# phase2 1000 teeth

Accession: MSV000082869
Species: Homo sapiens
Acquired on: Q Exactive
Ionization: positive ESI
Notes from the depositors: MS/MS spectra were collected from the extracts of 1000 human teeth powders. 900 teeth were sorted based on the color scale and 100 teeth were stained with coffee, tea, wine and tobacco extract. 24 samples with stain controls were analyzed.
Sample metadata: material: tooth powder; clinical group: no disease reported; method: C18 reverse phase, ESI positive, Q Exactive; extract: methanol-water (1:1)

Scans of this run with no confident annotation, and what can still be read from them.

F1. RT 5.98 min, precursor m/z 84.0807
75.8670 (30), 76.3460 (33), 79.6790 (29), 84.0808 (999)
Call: Best ion formula, uncertain: C5H10N+. May be an in-source fragment.

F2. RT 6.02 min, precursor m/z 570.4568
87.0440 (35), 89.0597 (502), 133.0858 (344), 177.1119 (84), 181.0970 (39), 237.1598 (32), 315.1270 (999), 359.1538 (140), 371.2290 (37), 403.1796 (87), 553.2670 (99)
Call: Ion formula C29H64NO9+; adduct and structure open. A better scan would help confirm this. Much of the strong signal is not assigned to this ion.

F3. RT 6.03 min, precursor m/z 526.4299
87.0441 (36), 89.0597 (877), 133.0858 (589), 177.1121 (139), 224.1647 (33), 242.1748 (261) C13H24NO3+, 315.1269 (999), 327.2009 (213) C14H31O8+, 359.1536 (126), 403.1797 (73), 509.2428 (130)
Call: Ion formula C27H60NO8+; adduct and structure open. Likely class: Organooxygen compounds. A better scan would help confirm this. (p = 0.95)
